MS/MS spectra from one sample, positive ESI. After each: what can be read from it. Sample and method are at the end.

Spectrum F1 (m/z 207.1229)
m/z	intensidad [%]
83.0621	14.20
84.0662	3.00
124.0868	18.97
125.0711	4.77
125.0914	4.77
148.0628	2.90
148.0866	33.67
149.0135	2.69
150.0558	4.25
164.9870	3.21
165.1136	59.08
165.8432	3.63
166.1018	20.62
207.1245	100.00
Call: Composition C10H15N4O+; not identified further. A better scan would help confirm this. Observed at 8.8 min.
Peak assignments: 124.0868: C6H10N3+ (C4H5NO lost); 125.0711: C6H9N2O+ (C4H6N2 lost); 148.0866: C8H10N3+ (C2H5NO lost); 165.1136: C8H13N4+ (C2H2O lost); 207.1245: precursor

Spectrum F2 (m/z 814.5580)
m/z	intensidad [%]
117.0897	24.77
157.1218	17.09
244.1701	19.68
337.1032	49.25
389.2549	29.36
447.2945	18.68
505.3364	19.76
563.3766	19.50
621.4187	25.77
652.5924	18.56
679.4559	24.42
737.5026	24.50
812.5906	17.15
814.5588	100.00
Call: Tentatively the lipid PS 36:0 (C42H82NO10P, [M+Na]+). A better scan would help confirm this. Observed at 8.8 min.
Peak assignments: 157.1218: C9H17O2+; 244.1701: C16H22NO+; 679.4559: C35H68O10P+; 814.5588: precursor

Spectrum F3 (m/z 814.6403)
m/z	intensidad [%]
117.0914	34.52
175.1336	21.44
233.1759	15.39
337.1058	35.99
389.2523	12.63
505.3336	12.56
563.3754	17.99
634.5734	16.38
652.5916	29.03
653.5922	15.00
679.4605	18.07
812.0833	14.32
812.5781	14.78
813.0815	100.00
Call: Ion formula probably C46H88NO10+. Observed at 8.8 min.

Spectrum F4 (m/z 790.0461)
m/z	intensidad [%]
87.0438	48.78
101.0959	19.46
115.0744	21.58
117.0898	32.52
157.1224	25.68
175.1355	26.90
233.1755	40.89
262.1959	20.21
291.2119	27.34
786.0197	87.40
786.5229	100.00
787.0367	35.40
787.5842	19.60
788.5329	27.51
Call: Small ions: 157.1224 C9H17O2+, 87.0438 C4H7O2+. No confident formula. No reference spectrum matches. Observed at 8.8 min.

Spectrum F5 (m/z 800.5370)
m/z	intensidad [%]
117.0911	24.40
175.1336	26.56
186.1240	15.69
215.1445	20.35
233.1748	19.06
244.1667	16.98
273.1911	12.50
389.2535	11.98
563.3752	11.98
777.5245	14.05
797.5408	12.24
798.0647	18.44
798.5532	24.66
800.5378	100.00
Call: Small ions: 117.0911 C6H13O2+. No confident formula. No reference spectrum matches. Observed at 8.8 min.

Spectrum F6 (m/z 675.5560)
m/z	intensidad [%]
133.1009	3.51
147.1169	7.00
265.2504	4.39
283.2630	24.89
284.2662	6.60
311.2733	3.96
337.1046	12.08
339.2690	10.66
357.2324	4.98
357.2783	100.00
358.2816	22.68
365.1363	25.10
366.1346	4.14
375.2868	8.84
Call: Ion formula probably C42H75O6+. Observed at 8.9 min.
Candidates for C42H74O6 [M+H]+, with the chance of each: CCCCCCC(O)CCCCCCCCCCC(=O)OC1CCC2(C)C(CCC3C2CC(O)C2(C)C(C(C)CCC(=O)O)CCC32)C1 (in silico): 0.07; CCCCCCC(O)CCCCCCCCCCC(=O)OC1CCC2(C)C(C1)CC(O)C1C2CCC2(C)C(C(C)CCC(=O)O)CCC12 (in silico): 0.04; none of these: 0.89
Peak assignments: 147.1169: C11H15+; 283.2630: C18H35O2+; 339.2690: C24H35O+; 357.2783: C24H37O2+; 375.2868: C24H39O3+

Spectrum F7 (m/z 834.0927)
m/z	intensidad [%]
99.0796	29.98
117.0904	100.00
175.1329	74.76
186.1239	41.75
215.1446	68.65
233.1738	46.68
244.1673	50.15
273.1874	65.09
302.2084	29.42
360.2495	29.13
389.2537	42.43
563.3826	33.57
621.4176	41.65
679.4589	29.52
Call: No confident formula. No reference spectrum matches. Observed at 8.9 min.

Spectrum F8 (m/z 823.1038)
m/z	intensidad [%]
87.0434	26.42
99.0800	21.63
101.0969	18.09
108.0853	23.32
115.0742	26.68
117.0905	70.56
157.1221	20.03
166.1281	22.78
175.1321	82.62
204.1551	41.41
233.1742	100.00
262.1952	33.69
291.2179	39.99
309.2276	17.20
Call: Small ions: 157.1221 C9H17O2+, 87.0434 C4H7O2+. No confident formula. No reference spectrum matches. Observed at 8.9 min.

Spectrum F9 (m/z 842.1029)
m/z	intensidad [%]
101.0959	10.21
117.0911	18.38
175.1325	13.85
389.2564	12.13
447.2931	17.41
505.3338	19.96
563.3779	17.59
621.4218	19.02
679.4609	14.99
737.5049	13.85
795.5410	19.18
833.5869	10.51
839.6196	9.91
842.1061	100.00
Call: Small ions: 117.0911 C6H13O2+, 101.0959 C6H13O+. No confident formula. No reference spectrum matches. Observed at 8.9 min.

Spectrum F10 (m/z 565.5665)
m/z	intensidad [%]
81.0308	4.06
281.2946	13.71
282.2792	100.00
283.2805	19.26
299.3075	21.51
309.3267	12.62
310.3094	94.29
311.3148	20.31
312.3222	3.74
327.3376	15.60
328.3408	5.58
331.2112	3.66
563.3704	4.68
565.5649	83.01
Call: Likely N-[2-(hexadecanoylamino)ethyl]octadecanamide, CCCCCCCCCCCCCCCCCC(=O)NCCNC(=O)CCCCCCCCCCCCCCC or a close isomer (C36H72N2O2, [M+H]+). Observed at 8.9 min.
Candidates for C36H72N2O2 [M+H]+, with the chance of each: N-[2-(hexadecanoylamino)ethyl]octadecanamide, CCCCCCCCCCCCCCCCCC(=O)NCCNC(=O)CCCCCCCCCCCCCCC: 0.72; none of these: 0.28
Peak assignments: 281.2946: C18H37N2+; 282.2792: C18H36NO+; 309.3267: C20H41N2+; 310.3094: C20H40NO+; 327.3376: C20H43N2O+; 565.5649: precursor

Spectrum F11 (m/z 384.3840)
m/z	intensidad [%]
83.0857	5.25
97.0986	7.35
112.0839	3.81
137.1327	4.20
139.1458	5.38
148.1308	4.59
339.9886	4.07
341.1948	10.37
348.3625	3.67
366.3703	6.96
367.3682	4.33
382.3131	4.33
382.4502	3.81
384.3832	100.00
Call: Ion formula probably C24H50NO2+. Observed at 8.9 min.

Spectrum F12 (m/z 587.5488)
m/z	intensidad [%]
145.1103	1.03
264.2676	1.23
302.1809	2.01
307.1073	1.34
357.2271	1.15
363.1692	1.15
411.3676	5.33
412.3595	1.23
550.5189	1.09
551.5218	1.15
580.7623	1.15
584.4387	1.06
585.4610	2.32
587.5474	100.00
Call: Ion formula probably C36H72N2NaO2+. This ion alone may not settle the call. Observed at 9.0 min.

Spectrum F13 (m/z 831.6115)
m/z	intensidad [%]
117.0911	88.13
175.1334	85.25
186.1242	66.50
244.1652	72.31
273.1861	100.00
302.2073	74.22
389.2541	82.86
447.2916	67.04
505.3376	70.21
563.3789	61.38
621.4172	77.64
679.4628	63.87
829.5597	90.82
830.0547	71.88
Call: Small ions: 117.0911 C6H13O2+. No confident formula. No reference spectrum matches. Observed at 9.0 min.

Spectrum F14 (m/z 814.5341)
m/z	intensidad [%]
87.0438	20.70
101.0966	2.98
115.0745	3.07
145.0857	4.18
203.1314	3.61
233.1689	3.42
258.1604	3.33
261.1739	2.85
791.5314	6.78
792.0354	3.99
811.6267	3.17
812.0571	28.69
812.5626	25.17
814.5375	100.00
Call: Small ions: 101.0966 C6H13O+, 87.0438 C4H7O2+. No confident formula. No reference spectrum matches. Observed at 9.0 min.

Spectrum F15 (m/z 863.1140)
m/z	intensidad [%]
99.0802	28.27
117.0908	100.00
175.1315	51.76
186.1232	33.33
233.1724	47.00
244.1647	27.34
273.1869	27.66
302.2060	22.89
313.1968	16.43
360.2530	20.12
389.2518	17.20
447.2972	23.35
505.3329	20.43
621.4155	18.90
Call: Small ions: 117.0908 C6H13O2+. No confident formula. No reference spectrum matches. Observed at 9.1 min.

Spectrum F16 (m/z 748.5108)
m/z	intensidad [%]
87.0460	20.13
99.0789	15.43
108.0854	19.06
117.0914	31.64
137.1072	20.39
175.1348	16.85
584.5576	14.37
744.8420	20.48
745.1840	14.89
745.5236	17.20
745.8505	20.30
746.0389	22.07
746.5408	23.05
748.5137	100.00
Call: Small ions: 137.1072 C8H13N2+, 117.0914 C6H13O2+. No confident formula. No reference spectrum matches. Observed at 9.1 min.

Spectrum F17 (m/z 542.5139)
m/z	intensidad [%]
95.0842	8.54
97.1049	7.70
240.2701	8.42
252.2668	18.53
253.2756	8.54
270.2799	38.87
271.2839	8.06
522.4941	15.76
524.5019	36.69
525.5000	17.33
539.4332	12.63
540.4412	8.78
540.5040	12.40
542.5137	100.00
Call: Composition C33H68NO4+; not identified further. A better scan would help confirm this. Observed at 9.1 min.

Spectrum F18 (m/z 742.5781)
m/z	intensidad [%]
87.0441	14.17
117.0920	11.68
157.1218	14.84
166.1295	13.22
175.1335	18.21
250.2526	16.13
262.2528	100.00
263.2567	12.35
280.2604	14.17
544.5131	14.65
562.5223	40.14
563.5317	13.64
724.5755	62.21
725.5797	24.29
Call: Ion formula probably C42H80NO9+. A better scan would help confirm this. Observed at 9.1 min.

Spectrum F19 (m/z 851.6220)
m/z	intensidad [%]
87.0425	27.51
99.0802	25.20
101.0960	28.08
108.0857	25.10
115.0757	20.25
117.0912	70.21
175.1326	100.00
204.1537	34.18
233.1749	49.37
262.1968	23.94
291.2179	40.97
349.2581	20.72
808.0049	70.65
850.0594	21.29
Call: Small ions: 117.0912 C6H13O2+, 115.0757 C6H11O2+, 101.0960 C6H13O+. No confident formula. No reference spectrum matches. Observed at 9.1 min.

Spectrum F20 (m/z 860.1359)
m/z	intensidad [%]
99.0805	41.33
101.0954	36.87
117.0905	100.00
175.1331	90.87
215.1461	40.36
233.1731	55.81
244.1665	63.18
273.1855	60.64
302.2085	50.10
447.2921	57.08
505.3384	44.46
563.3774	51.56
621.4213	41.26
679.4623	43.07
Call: Small ions: 99.0805 C6H11O+. No confident formula. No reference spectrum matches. Observed at 9.1 min.

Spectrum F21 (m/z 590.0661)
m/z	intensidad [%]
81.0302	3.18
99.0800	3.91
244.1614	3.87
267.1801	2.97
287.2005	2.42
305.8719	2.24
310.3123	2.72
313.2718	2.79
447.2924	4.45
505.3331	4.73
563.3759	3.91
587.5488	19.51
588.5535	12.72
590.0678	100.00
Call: Likely inorganic or metal-containing ion. A better scan would help confirm this. Observed at 9.1 min.

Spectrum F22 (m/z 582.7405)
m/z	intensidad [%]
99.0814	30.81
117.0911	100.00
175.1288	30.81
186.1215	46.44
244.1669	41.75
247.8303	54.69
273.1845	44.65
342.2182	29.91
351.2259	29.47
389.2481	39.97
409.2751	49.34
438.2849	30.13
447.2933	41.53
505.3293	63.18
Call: Small ions: 117.0911 C6H13O2+. No confident formula. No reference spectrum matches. Observed at 9.1 min.

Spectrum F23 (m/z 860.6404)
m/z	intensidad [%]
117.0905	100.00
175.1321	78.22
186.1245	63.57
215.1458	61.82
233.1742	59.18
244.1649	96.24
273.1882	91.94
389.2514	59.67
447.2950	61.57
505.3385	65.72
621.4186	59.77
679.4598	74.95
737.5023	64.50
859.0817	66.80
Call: No confident formula. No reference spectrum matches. Observed at 9.2 min.

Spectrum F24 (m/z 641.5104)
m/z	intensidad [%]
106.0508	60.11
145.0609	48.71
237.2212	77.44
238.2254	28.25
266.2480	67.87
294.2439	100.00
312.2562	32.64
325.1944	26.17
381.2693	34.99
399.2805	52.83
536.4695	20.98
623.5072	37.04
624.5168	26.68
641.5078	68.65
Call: Likely formula C36H68N2O7 ([M+H]+, ion C36H69N2O7+). Likely class: Carboxylic acids and derivatives. Observed at 9.2 min.
Candidates for C36H68N2O7 [M+H]+, with the chance of each: Topostin D (D640), CCCCCCCCCCCCCC(CC(=O)NCC(=O)NC(CO)C(=O)O)OC(=O)CCCCCCCCCCCC(C)C: 0.14; CC(C)CCCCCCCCCCCC(=O)OC(CCCCCCCCCCC(C)C)CC(=O)NCC(=O)NC(CO)C(=O)O: 0.14; NAGlySer 15:0/16:0, CCCCCCCCCCCCCCC(=O)OC(CCCCCCCC)CCCCCCC(=O)NCC(=O)NC(CO)C(=O)O: 0.04; none of these: 0.68
Peak assignments: 145.0609: C5H9N2O3+; 237.2212: C16H29O+; 266.2480: C17H32NO+; 294.2439: C18H32NO2+; 312.2562: C21H32N2+•; 325.1944: C25H25+; 641.5078: precursor

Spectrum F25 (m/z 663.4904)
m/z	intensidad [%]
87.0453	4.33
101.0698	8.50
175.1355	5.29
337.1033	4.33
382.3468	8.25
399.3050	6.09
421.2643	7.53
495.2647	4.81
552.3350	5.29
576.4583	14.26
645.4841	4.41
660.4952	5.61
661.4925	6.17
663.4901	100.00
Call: Ion formula probably C36H68N2NaO7+. A better scan would help confirm this. Observed at 9.2 min.

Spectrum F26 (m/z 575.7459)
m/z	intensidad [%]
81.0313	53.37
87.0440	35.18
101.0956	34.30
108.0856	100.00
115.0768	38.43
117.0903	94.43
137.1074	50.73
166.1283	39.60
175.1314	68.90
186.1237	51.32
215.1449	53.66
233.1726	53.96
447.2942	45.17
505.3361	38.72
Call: Small ions: 137.1074 C8H13N2+, 87.0440 C4H7O2+. No confident formula. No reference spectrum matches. Observed at 9.2 min.

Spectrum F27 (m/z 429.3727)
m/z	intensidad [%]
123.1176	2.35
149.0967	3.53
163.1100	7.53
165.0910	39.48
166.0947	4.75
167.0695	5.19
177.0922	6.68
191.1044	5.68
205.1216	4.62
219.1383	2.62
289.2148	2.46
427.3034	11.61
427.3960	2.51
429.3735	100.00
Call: Composition C29H49O2+; not identified further. A better scan would help confirm this. Observed at 9.2 min.
Peak assignments: 123.1176: C9H15+; 149.0967: C10H13O+; 165.0910: C10H13O2+; 205.1216: C13H17O2+; 219.1383: C14H19O2+; 289.2148: C19H29O2+; 429.3735: precursor

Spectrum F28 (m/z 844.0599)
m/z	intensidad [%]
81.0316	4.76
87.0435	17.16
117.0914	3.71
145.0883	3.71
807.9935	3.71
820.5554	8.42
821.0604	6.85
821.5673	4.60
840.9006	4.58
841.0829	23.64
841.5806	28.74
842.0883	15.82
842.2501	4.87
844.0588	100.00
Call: Small ions: 117.0914 C6H13O2+, 87.0435 C4H7O2+. No confident formula. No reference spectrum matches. Observed at 9.2 min.

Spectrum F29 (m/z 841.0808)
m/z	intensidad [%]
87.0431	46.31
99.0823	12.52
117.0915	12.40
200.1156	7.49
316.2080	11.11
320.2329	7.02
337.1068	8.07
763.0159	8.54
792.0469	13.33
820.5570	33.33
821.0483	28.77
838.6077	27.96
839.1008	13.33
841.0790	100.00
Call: Small ions: 117.0915 C6H13O2+, 87.0431 C4H7O2+. No confident formula. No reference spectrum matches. Observed at 9.2 min.

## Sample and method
Species: Homo sapiens
Acquired on: maXis
Run details: material: feces
Study: Danone fermentation study
Repository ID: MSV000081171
